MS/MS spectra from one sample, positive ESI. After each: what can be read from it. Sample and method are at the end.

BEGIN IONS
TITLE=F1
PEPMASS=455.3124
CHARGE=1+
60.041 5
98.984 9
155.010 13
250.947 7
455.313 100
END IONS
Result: Best ion formula, uncertain: C27H44NaO4+. Confidence 0.51. Retention 6.7 min.
Ranked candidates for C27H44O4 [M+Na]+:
- Calcitetrol, C=C1C(=CC=C2CCCC3(C)C2CCC3C(C)CCC(O)C(C)(C)O)CC(O)CC1O 0.26
- not listed 0.74

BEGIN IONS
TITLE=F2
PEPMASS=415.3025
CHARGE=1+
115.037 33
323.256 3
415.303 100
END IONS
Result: Main product ions: 323.256 C18H36NaO3+, 115.037 C3H8NaO3+. Best ion formula, uncertain: C21H44NaO6+. Confidence 0.73. Retention 6.4 min.

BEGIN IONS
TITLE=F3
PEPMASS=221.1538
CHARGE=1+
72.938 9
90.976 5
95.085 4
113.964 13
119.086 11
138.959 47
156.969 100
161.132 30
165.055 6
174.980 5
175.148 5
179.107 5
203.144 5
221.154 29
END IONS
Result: Losses from the precursor: C2H4O2 to 161.132. Main product ions: 203.144 C14H19O+, 179.107 C11H15O2+, 175.148 C13H19+, 161.132 C12H17+, 119.086 C9H11+, 95.085 C7H11+. Best ion formula, uncertain: C14H21O2+. Some main peaks are unassigned, so the spectrum may be mixed. Retention 6.4 min.

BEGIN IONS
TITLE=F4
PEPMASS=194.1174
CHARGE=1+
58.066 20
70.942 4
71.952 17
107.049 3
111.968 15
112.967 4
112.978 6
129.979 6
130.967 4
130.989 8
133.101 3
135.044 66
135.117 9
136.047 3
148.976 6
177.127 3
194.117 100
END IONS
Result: Losses from the precursor: C3H9N to 135.044. Fragment formulas: 135.117 C10H15+, 135.044 C8H7O2+, 107.049 C7H7O+, 58.066 C3H8N+. Ion C11H16NO2+, likely [M]+ of C11H16NO2; structure open. Confidence 0.80. Retention 6.7 min.
Ranked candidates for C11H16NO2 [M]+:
- (4-carboxyphenyl)methyl-trimethylazanium, C[N+](C)(C)Cc1ccc(C(=O)O)cc1 0.48
- (3-carboxyphenyl)methyl-trimethylazanium, C[N+](C)(C)Cc1cccc(C(=O)O)c1 0.03
- not listed 0.49

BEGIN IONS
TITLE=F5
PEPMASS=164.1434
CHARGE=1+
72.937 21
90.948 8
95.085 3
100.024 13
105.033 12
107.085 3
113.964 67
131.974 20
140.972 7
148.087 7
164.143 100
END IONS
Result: Reads as inorganic or metal-containing ion. A better scan would help confirm this. Confidence 0.78. Retention 6.6 min.

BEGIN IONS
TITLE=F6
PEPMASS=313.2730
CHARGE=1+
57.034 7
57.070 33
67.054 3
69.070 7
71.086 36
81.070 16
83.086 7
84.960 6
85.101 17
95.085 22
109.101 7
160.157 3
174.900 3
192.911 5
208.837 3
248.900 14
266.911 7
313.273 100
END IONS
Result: Probably MG 16:0, C19H38O4, as [M+H-H2O]+. Confidence 0.80. Retention 6.4 min.

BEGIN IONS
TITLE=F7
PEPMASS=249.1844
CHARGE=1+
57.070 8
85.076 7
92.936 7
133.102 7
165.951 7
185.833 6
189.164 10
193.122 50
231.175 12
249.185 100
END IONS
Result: Losses from the precursor: C4H8 to 193.122, C2H4O2 to 189.164. Fragments: 193.122 C12H17O2+, 189.164 C14H21+, 133.102 C10H13+, 57.070 C4H9+. Ion C16H25O2+, likely [M+H]+ of C16H24O2; structure open. Confidence 0.85. Retention 6.3 min.
Ranked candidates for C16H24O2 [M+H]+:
- 3',5'-Bis(tert-butyl)-4'-hydroxyacetophenone, CC(=O)c1cc(C(C)(C)C)c(O)c(C(C)(C)C)c1 0.30
- 4-tert-butyl-3-methoxy-2-(3-methylbut-2-enyl)phenol, COc1c(C(C)(C)C)ccc(O)c1CC=C(C)C 0.05
- not listed 0.65

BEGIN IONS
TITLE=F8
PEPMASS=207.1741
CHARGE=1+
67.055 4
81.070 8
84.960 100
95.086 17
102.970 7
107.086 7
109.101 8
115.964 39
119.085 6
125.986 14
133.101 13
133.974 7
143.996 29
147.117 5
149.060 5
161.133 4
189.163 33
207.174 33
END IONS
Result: Losses from the precursor: H2O to 189.163. Main product ions: 189.163 C14H21+, 133.101 C10H13+, 109.101 C8H13+, 95.086 C7H11+. Ion formula C14H23O+; adduct and structure open. Some main peaks are unassigned, so the spectrum may be mixed. Retention 6.5 min.

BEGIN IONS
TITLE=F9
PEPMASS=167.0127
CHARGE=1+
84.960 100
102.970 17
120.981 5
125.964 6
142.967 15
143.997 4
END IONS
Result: Reads as inorganic or metal-containing ion. Confidence 0.80. Retention 6.7 min.

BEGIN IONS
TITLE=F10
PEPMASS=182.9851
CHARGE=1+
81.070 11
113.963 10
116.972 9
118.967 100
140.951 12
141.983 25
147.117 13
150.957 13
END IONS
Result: Reads as inorganic or metal-containing ion. Confidence 0.80. Retention 6.4 min.

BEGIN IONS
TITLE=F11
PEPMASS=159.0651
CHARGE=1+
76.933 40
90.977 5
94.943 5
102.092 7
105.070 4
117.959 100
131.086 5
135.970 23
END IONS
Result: Reads as inorganic or metal-containing ion. Confidence 0.80. Retention 6.5 min.

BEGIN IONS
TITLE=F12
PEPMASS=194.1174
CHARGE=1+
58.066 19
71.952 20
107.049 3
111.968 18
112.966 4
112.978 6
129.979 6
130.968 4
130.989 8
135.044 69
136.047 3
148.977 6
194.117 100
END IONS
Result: Losses from the precursor: C3H9N to 135.044. Main product ions: 135.044 C8H7O2+, 107.049 C7H7O+, 58.066 C3H8N+. Ion C11H16NO2+, likely [M]+ of C11H16NO2; structure open. Confidence 0.81. Retention 6.4 min.
Ranked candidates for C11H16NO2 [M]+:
- (4-carboxyphenyl)methyl-trimethylazanium, C[N+](C)(C)Cc1ccc(C(=O)O)cc1 0.48
- (3-carboxyphenyl)methyl-trimethylazanium, C[N+](C)(C)Cc1cccc(C(=O)O)c1 0.03
- not listed 0.49

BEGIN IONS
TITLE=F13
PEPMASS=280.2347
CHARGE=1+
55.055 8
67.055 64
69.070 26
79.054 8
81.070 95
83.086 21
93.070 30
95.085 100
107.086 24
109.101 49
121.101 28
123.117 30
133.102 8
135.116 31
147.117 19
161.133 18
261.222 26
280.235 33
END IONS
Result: Best ion formula, uncertain: C18H31O2+. What was isolated is the M+1 isotope of that ion. Confidence 0.83. Retention 6.2 min.

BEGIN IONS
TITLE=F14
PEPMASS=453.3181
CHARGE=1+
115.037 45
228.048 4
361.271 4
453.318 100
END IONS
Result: Fragments: 361.271 C21H38NaO3+, 115.037 C3H8NaO3+. Ion C24H46NaO6+, likely [M+Na]+ of C24H46O6; structure open. Confidence 0.71. Retention 6.6 min.

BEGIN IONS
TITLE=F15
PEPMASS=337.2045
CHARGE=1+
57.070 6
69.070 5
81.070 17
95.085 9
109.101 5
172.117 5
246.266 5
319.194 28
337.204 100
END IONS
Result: Losses from the precursor: H2O to 319.194. Small ions: 109.101 C8H13+, 95.085 C7H11+, 81.070 C6H9+, 69.070 C5H9+, 57.070 C4H9+. Tentative formulas, best first: C19H30ClN2O+ 0.15. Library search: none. Retention 6.5 min.

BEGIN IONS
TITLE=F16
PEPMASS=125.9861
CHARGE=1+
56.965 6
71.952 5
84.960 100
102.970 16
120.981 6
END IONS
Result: Likely calcium adduct ion: CaC3H4NO2+. Confidence 0.65. Retention 6.7 min.

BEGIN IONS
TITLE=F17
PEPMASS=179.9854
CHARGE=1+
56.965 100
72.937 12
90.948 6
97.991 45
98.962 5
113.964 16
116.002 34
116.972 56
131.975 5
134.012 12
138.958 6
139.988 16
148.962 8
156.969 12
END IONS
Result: Reads as inorganic or metal-containing ion. Confidence 0.80. Retention 6.6 min.

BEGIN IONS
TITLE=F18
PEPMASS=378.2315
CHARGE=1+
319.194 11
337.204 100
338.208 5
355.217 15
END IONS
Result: Formula: undetermined. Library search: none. Retention 6.5 min.

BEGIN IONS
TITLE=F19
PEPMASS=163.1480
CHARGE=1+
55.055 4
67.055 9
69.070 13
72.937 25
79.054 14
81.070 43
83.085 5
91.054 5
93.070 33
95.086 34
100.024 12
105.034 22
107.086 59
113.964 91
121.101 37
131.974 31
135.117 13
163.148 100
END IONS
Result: Losses from the precursor: C2H4 to 135.117, C3H6 to 121.101, C4H8 to 107.086, C5H8 to 95.086. Fragments: 121.101 C9H13+, 107.086 C8H11+, 81.070 C6H9+. Ion formula C12H19+; adduct and structure open. Confidence 0.99. Retention 6.7 min.

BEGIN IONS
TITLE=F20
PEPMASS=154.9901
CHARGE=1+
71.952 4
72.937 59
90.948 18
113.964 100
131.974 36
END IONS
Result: Reads as inorganic or metal-containing ion. Confidence 0.80. Retention 6.5 min.

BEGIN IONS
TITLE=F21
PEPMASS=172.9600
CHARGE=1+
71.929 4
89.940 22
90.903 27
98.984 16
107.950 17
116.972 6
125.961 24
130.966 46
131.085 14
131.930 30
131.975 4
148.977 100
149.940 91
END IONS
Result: Reads as inorganic or metal-containing ion. Confidence 0.80. Retention 6.5 min.

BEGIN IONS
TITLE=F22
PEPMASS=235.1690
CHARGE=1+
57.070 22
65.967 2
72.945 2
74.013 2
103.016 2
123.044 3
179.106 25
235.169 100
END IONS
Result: Losses from the precursor: C4H8 to 179.106. Peaks explained: 179.106 C11H15O2+, 57.070 C4H9+. Likely 3,5-Ditert-butyl-4-hydroxybenzaldehyde, CC(C)(C)c1cc(C=O)cc(C(C)(C)C)c1O (C15H22O2, [M+H]+). Confidence 0.88. Retention 6.3 min.
Ranked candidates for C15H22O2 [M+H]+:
- 3,5-Ditert-butyl-4-hydroxybenzaldehyde, CC(C)(C)c1cc(C=O)cc(C(C)(C)C)c1O 0.88
- 3,5-Di-tert-butylsalicylaldehyde, CC(C)(C)c1cc(C=O)c(O)c(C(C)(C)C)c1 0.06
- not listed 0.06

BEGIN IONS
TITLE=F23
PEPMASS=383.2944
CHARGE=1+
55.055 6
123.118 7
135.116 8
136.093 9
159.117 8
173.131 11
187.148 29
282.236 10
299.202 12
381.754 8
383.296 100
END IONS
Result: Fragments: 187.148 C14H19+, 173.131 C13H17+, 159.117 C12H15+. Best ion formula, uncertain: C26H39O2+. Confidence 0.74. Retention 6.7 min.
Ranked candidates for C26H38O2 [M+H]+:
- CC(C=CC1=C(C)CCCC1(C)C)=CC=CC(C)=CCOC(=O)C1CCCC1 0.11
- CCCC1(C2=CCC3C(=CC=C4CCCC(OC(C)=O)C4)CCCC23C)CC1 0.08
- COC(=O)C=CC(C)C1=CCC2C3CCC4CC(C)CCC4(C)C3=CCC12C 0.07
- C=C1CCC(C(C)CCC=C(C)C(=O)OC)C2C1CCC1=CCCC(=C)C2C1 0.06
- not listed 0.68

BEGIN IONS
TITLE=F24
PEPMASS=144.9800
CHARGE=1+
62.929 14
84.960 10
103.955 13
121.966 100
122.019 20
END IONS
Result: Reads as inorganic or metal-containing ion. Confidence 0.80. Retention 6.5 min.

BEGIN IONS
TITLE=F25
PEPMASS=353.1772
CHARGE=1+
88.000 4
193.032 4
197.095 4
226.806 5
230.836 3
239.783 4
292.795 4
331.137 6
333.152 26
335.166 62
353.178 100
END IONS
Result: Losses from the precursor: H2O to 335.166. Best ion formula, uncertain: C20H22FN4O+. A better scan would help confirm this. Confidence 0.88. Retention 6.5 min.

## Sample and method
Sample origin: Rattus
MS platform: Q Exactive
Study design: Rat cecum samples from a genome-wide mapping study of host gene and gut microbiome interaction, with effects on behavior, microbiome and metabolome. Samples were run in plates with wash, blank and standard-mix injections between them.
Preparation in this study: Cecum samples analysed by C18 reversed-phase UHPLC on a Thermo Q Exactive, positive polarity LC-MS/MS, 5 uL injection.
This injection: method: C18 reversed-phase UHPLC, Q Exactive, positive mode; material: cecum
Dataset: SEED - Rat Cecum
Repository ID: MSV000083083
